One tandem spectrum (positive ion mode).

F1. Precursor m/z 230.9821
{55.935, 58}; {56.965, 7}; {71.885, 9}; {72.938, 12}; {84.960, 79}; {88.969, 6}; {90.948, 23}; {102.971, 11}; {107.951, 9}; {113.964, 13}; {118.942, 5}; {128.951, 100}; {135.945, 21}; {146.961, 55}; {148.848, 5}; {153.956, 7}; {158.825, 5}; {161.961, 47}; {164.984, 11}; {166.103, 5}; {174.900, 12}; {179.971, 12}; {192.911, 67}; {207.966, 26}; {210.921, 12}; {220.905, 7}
Reads as inorganic or metal-containing ion. RT = 85 s

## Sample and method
Acquired on: Q Exactive
Run type: blank
Method: polar C18, positive mode, Q Exactive
Study: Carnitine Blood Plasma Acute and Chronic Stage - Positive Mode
